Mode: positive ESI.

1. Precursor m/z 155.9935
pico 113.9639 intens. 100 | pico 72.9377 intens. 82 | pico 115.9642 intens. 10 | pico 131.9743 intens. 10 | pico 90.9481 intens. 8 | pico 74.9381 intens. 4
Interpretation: Likely inorganic or metal-containing ion. RT 359 s.

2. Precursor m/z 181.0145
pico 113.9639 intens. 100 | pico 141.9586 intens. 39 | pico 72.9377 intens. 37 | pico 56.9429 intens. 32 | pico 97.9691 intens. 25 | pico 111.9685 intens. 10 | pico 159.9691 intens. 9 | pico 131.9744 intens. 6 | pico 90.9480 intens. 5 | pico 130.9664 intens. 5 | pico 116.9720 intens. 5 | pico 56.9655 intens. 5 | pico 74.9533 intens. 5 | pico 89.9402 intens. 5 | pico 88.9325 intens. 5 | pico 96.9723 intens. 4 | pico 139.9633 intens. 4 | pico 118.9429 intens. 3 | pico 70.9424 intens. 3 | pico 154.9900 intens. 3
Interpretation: Likely inorganic or metal-containing ion. RT 360 s.

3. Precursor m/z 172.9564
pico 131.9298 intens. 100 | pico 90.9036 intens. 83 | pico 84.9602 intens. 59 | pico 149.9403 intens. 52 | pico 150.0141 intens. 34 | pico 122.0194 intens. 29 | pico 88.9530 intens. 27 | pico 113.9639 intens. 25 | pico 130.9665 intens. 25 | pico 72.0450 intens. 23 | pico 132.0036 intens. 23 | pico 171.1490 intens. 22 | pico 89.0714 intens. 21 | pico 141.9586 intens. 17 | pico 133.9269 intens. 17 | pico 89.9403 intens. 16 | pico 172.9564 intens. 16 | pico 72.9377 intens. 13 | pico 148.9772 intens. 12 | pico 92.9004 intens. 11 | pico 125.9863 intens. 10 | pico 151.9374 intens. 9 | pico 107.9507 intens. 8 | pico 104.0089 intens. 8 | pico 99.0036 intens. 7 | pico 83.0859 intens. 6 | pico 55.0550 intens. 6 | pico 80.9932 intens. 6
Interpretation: Likely inorganic or metal-containing ion. RT 360 s.

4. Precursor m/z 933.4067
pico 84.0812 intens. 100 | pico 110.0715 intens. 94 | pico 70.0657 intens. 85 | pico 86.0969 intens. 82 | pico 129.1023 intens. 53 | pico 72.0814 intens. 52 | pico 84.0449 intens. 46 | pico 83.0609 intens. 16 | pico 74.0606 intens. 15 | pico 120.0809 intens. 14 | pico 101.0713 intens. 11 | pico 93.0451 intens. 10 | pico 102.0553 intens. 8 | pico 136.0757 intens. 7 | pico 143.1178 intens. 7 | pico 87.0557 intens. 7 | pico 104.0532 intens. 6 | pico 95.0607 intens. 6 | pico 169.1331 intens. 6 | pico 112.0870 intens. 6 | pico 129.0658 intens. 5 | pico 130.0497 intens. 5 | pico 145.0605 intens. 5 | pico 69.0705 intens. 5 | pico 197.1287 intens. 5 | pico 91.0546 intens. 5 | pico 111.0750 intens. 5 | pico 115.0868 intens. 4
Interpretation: Small ions: 145.0605 C5H9N2O3+, 130.0497 C5H8NO3+, 129.0658 C5H9N2O2+, 120.0809 C8H10N+, 112.0870 C5H10N3+, 110.0715 C5H8N3+, 102.0553 C4H8NO2+, 101.0713 C4H9N2O+, 95.0607 C5H7N2+, 93.0451 C5H5N2+, 87.0557 C3H7N2O+, 86.0969 C5H12N+, 84.0812 C5H10N+, 84.0449 C4H6NO+, 83.0609 C4H7N2+, 74.0606 C3H8NO+, 72.0814 C4H10N+, 70.0657 C4H8N+, 69.0705 C5H9+. Commonly read as 110.0715 (histidine immonium), 84.0812 (lysine or pipecolate immonium), 84.0449 (glutamate or glutamine fragment), though other structures fit. RT 360 s.

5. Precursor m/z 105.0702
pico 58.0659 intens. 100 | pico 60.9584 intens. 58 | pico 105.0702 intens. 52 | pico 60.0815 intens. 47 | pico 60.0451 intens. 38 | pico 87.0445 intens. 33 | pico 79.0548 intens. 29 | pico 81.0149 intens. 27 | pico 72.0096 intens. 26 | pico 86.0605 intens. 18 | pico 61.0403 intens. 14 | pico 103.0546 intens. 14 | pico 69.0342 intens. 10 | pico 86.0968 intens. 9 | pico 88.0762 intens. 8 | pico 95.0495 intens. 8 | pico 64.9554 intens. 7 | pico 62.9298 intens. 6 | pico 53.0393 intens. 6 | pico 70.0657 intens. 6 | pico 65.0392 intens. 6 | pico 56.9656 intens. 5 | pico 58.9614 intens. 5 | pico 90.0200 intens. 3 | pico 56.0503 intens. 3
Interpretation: Ion formula probably C8H9+. A better scan would help confirm this. Much of the strong signal is not assigned to this ion. RT 360 s.

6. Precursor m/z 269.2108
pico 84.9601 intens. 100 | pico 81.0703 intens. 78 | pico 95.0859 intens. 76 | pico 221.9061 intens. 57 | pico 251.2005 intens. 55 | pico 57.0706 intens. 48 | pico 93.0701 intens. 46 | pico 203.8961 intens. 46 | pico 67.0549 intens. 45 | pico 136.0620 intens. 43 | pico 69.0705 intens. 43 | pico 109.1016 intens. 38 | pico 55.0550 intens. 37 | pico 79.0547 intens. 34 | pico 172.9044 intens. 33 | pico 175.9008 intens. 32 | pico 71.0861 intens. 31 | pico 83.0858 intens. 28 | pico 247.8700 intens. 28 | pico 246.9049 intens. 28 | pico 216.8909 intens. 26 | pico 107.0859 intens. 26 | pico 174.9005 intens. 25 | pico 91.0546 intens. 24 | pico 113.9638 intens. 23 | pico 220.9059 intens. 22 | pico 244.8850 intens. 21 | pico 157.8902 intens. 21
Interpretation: Ion formula C16H29O3+; adduct and structure open. A better scan would help confirm this. RT 361 s.
Annotated peaks: 55.0550: C4H7+ | 57.0706: C4H9+ | 67.0549: C5H7+ | 69.0705: C5H9+ | 71.0861: C5H11+ | 79.0547: C6H7+ | 81.0703: C6H9+ | 83.0858: C6H11+ | 91.0546: C7H7+ | 93.0701: C7H9+ | 95.0859: C7H11+ | 107.0859: C8H11+ | 109.1016: C8H13+ | 251.2005: C16H27O2+

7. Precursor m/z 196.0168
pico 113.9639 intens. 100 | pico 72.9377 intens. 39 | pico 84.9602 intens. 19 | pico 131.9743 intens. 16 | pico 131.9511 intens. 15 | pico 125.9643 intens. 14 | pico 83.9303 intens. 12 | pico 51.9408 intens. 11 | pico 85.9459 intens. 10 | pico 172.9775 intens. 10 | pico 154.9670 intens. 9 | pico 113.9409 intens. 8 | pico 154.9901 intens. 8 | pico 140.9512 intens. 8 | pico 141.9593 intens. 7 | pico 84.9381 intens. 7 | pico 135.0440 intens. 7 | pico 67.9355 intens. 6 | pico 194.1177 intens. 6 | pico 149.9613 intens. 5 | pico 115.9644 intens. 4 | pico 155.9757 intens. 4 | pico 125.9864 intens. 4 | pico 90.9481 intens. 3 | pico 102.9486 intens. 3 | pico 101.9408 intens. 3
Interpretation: Likely inorganic or metal-containing ion. RT 362 s.

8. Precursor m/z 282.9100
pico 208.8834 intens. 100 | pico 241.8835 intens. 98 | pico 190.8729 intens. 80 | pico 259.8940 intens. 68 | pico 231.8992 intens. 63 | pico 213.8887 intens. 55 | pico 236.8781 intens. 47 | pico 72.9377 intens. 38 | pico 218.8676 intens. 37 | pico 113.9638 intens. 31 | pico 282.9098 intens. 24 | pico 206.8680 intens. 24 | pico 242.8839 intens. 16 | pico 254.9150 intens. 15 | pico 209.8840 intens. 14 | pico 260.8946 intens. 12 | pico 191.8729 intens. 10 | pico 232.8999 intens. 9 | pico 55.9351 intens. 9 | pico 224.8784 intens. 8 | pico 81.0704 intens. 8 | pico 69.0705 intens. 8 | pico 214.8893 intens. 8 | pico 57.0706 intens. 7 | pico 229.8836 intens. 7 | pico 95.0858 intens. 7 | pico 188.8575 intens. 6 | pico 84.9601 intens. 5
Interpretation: Likely inorganic or metal-containing ion. RT 363 s.

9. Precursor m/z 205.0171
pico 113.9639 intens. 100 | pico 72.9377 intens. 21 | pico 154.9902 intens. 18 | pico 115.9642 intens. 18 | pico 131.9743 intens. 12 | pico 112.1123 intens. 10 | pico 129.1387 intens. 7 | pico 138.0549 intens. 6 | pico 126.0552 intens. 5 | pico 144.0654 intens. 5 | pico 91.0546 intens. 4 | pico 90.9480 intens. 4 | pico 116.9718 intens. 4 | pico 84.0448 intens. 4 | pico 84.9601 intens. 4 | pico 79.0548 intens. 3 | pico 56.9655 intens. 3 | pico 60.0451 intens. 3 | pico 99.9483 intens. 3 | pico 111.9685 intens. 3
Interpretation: Probably not a sample metabolite as such: iron adduct ion, FeC7H9N4+. RT 363 s.

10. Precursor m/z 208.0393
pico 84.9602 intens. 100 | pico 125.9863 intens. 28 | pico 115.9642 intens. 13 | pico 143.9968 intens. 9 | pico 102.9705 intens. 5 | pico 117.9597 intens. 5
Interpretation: Likely inorganic or metal-containing ion. RT 363 s.

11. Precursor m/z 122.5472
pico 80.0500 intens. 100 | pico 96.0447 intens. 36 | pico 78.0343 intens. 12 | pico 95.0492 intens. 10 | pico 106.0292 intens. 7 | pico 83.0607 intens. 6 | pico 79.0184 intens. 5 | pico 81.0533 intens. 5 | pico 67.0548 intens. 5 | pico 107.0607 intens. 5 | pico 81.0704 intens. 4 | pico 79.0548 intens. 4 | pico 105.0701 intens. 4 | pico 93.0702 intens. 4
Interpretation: Unknown. RT 363 s.

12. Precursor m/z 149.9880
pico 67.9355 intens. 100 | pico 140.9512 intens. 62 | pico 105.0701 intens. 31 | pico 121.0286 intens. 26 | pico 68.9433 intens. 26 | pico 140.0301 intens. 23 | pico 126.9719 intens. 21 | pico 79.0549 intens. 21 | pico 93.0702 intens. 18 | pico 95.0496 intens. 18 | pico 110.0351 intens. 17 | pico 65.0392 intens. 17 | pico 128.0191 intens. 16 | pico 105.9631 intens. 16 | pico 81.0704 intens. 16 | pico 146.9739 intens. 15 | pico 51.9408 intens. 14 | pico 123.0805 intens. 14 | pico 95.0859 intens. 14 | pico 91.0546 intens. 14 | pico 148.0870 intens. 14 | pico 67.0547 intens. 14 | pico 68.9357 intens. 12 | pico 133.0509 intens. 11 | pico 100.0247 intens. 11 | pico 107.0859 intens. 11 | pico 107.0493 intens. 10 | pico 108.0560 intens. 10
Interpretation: Likely inorganic or metal-containing ion. A better scan would help confirm this. RT 364 s.

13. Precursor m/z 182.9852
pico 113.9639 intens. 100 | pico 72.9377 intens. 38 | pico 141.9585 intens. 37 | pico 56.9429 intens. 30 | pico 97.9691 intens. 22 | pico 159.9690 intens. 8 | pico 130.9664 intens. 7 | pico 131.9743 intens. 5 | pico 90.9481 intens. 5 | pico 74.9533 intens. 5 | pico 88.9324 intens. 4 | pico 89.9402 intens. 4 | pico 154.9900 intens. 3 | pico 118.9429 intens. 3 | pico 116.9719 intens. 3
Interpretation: Likely inorganic or metal-containing ion. RT 365 s.

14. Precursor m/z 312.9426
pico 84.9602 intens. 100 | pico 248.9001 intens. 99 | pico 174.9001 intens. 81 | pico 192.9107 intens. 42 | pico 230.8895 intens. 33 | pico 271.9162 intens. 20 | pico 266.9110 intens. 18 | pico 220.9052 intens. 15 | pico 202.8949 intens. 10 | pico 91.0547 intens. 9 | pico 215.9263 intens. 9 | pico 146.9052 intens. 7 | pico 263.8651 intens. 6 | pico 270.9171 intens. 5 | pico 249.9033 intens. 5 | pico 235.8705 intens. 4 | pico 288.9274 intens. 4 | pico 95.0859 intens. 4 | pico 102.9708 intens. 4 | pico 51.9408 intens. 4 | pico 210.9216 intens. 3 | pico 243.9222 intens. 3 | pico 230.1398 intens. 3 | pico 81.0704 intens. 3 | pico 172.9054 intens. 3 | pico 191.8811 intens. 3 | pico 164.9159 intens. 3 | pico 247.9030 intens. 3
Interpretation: Likely inorganic or metal-containing ion. RT 365 s.

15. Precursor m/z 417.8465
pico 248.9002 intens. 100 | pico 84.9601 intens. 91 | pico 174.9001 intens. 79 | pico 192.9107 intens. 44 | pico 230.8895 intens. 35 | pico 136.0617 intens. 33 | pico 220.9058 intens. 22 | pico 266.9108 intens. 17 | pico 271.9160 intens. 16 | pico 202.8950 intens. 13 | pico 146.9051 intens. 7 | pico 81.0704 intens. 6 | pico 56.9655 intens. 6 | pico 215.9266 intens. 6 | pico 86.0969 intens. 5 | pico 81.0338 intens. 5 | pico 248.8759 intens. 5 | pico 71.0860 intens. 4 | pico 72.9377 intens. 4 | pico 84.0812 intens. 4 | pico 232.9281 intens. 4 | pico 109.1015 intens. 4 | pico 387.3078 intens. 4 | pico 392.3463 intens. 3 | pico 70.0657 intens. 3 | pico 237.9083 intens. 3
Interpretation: Likely inorganic or metal-containing ion. RT 365 s.

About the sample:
Organism or sample type: Mus musculus
Acquired on: Q Exactive
Method: C8 column, positive mode, Q Exactive
Latitude and longitude as deposited: 35.19 N, 97.44 W
Material: heart slices
Extract: aqueous only, no organic extraction
Project: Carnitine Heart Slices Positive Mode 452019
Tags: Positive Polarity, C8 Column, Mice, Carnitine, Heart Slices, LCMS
